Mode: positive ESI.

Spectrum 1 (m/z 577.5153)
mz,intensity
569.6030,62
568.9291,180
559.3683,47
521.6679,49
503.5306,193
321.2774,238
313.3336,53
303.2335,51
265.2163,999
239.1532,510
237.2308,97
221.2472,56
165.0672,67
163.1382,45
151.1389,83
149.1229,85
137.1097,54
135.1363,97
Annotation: Composition C37H69O4+; not identified further. This scan alone may not settle the call. Observed at 89.2 min.

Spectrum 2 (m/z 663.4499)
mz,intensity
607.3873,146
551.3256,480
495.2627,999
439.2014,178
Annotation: [M+H]+ of C42H63O4P; probably Tris(2,4-di-tert-butylphenyl)phosphate, CC(C)(C)c1ccc(OP(=O)(Oc2ccc(C(C)(C)C)cc2C(C)(C)C)Oc2ccc(C(C)(C)C)cc2C(C)(C)C)c(C(C)(C)C)c1 or a near isomer. Likely class: Organic phosphoric acids and derivatives. Confidence 0.75. Observed at 90.0 min.
Candidates for C42H63O4P [M+H]+, with the chance of each: Tris(2,4-di-tert-butylphenyl)phosphate, CC(C)(C)c1ccc(OP(=O)(Oc2ccc(C(C)(C)C)cc2C(C)(C)C)Oc2ccc(C(C)(C)C)cc2C(C)(C)C)c(C(C)(C)C)c1: 0.43 | tris(3,5-ditert-butylphenyl) phosphate, CC(C)(C)c1cc(OP(=O)(Oc2cc(C(C)(C)C)cc(C(C)(C)C)c2)Oc2cc(C(C)(C)C)cc(C(C)(C)C)c2)cc(C(C)(C)C)c1: 0.04 | something else: 0.53
Fragment ions: 439.2014 C26H32O4P+ | 495.2627 C30H40O4P+ | 551.3256 C34H48O4P+ | 607.3873 C38H56O4P+

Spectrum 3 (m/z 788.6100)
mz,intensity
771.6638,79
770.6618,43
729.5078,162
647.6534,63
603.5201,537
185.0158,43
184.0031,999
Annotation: Best ion formula, uncertain: C44H87NO8P+. This scan alone may not settle the call. Observed at 89.6 min.

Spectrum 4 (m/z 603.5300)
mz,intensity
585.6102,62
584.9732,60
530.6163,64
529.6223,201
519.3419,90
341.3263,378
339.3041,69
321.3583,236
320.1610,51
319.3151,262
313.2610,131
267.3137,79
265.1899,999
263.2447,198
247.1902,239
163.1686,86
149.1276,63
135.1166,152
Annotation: Composition C39H71O4+; not identified further. This scan alone may not settle the call. Some main peaks are unassigned, so the spectrum may be mixed. Observed at 89.5 min.

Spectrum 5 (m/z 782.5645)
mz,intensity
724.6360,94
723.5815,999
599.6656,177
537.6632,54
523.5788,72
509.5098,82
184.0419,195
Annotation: Best ion formula, uncertain: C44H81NO8P+. Observed at 89.8 min.

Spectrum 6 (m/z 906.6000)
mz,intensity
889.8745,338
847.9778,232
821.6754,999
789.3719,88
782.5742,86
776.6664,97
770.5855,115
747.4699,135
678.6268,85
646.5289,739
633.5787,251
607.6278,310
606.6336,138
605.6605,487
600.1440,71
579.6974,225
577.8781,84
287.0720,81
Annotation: Best ion formula, uncertain: C47H89NO13P+. Another ion of the same compound would help confirm this. Observed at 88.7 min.

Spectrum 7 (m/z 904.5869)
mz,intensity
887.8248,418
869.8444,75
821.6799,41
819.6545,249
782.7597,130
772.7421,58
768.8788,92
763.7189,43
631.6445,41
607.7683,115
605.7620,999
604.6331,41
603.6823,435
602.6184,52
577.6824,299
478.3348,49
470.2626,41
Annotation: Best ion formula, uncertain: C47H87NO13P+. Some main peaks are unassigned, so the spectrum may be mixed. Observed at 89.0 min.

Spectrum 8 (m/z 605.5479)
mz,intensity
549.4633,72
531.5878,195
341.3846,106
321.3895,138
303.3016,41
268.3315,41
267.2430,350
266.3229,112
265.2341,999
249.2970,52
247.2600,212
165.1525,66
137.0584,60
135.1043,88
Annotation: Best ion formula, uncertain: C39H73O4+. This scan alone may not settle the call. Observed at 89.3 min.

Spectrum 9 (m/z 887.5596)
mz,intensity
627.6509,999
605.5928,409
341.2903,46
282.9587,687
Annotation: Best ion formula, uncertain: C45H85NaO13P+. This scan alone may not settle the call. Observed at 89.1 min.

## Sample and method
Organism: Homo sapiens
Mass spectrometer: LTQ Orbitrap Velos
Preparation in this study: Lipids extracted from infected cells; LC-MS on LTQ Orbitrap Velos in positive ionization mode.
Sample metadata: time: 48 h post-infection; treatment: mock infection; material: cells; method: lipidomics, positive ionization, LTQ Orbitrap Velos; strain: 2B4; dose: MOI 5
Title: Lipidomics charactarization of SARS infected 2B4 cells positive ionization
